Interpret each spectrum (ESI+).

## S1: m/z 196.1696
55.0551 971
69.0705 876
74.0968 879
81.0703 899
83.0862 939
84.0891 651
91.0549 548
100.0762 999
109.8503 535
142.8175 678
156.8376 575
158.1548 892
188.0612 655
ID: Best ion formula, uncertain: C12H22NO+. tR 1488 s.
Annotated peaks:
- 158.1548 C9H20NO+ (C3H2 lost)
- 100.0762 C5H10NO+ (C7H12 lost)
- 91.0549 C7H7+
- 83.0862 C6H11+
- 81.0703 C6H9+
- 74.0968 C4H12N+
- 69.0705 C5H9+
- 55.0551 C4H7+
Chance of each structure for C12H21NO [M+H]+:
- 0.12 1-(2,2-dimethylhex-5-enyl)pyrrolidin-3-one, C=CCCC(C)(C)CN1CCC(=O)C1
- 0.88 none of these

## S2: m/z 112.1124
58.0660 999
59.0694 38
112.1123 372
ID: Best ion formula, uncertain: C7H14N+. This spectrum alone may not be enough to confirm it. tR 1490 s.
Annotated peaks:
- 112.1123 C7H14N+ precursor
- 58.0660 C3H8N+ (C4H6 lost)
Chance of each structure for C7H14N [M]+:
- 0.26 1,1-dimethyl-3,6-dihydro-2H-pyridin-1-ium, C[N+]1(C)CC=CCC1
- 0.74 none of these

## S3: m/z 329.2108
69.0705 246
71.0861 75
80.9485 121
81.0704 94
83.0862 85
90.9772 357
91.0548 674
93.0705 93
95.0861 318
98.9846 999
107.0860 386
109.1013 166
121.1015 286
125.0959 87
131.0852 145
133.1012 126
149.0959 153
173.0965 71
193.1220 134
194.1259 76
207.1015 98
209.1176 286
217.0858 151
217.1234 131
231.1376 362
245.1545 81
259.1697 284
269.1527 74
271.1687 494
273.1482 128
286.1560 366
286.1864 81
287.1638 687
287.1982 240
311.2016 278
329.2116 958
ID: C21H29O3+; most likely C21H28O3 as [M+H]+. No structure assigned. tR 1490 s.
Annotated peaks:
- 329.2116 C21H29O3+ precursor
- 311.2016 C21H27O2+ (H2O lost)
- 287.1638 C18H23O3+ (C3H6 lost)
- 286.1560 C18H22O3+•
- 273.1482 C17H21O3+ (C4H8 lost)
- 271.1687 C18H23O2+ (C3H6O lost)
- 269.1527 C18H21O2+ (C3H8O lost)
- 259.1697 C17H23O2+ (C4H6O lost)
- 245.1545 C16H21O2+ (C5H8O lost)
- 231.1376 C15H19O2+ (C6H10O lost)
- 217.0858 C13H13O3+
- 209.1176 C12H17O3+
- 207.1015 C12H15O3+
- 193.1220 C12H17O2+
- 173.0965 C12H13O+
- 149.0959 C10H13O+
- 133.1012 C10H13+
- 131.0852 C10H11+
- 125.0959 C8H13O+
- 121.1015 C9H13+
- 109.1013 C8H13+
- 107.0860 C8H11+
- 95.0861 C7H11+
- 93.0705 C7H9+
- 91.0548 C7H7+
- 83.0862 C6H11+
- 81.0704 C6H9+
- 71.0861 C5H11+
- 69.0705 C5H9+
Chance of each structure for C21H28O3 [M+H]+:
- 0.08 CCCCCc1cc(O)c2c(c1)OC(C)(C)C1=C2C(=O)C(C)CC1
- 0.08 CCCCCc1cc(O)c2c(c1)OC(C)(C)C1=C2CC(C)CC1=O
- 0.84 none of these

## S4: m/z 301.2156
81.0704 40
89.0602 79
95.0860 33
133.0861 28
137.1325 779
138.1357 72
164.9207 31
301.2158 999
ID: C20H29O2+; most likely C20H28O2 as [M+H]+. No structure assigned. tR 1494 s.
Annotated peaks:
- 301.2158 C20H29O2+ precursor
- 137.1325 C10H17+
- 95.0860 C7H11+
- 81.0704 C6H9+

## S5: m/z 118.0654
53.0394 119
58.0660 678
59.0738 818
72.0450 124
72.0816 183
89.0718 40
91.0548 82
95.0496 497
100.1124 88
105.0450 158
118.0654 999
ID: Best ion formula, uncertain: C8H8N+. This spectrum alone may not be enough to confirm it. tR 1494 s.

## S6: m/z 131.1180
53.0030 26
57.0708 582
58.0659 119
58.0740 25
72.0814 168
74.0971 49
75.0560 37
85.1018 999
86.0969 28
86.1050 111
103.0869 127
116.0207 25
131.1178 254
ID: C6H15N2O+; most likely C6H14N2O as [M+H]+. No structure assigned. tR 1504 s.

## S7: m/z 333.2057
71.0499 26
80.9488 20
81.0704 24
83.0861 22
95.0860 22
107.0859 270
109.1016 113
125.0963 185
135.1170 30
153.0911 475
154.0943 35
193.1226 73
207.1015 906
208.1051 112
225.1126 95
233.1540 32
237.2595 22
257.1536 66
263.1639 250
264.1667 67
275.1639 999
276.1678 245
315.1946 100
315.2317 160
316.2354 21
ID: Tentatively Cannabichromanon, CCCCCc1cc(O)c2c(c1)OC(C)(C)C(CCC(C)=O)C2=O or a related isomer (C20H28O4, [M+H]+). Class: Benzopyrans. tR 1504 s.
Annotated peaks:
- 315.1946 C20H27O3+ (H2O lost)
- 275.1639 C17H23O3+ (C3H6O lost)
- 263.1639 C16H23O3+ (C4H6O lost)
- 257.1536 C17H21O2+ (C3H8O2 lost)
- 225.1126 C12H17O4+
- 207.1015 C12H15O3+
- 193.1226 C12H17O2+
- 153.0911 C9H13O2+
- 125.0963 C8H13O+
- 109.1016 C8H13+
- 107.0859 C8H11+
Chance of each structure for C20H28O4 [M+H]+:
- 0.47 Cannabichromanon, CCCCCc1cc(O)c2c(c1)OC(C)(C)C(CCC(C)=O)C2=O
- 0.53 none of these

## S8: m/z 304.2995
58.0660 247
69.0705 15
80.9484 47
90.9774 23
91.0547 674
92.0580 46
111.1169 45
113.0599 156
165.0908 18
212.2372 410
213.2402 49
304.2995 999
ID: [M]+ of C21H38N: Benzododecinium, CCCCCCCCCCCC[N+](C)(C)Cc1ccccc1, or an isomer much like it. Class: Benzene and substituted derivatives. A better scan would help confirm this. tR 1506 s.
Annotated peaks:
- 304.2995 C21H38N+ precursor
- 212.2372 C14H30N+ (C7H8 lost)
- 111.1169 C8H15+
- 91.0547 C7H7+
- 58.0660 C3H8N+
Chance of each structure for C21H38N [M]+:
- 0.92 Benzododecinium, CCCCCCCCCCCC[N+](C)(C)Cc1ccccc1
- 0.08 none of these

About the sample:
Species named by the depositors: Water
Material: river water passive sampler extract
Method: in-house method, reversed-phase LC-HRMS
Keywords: Network
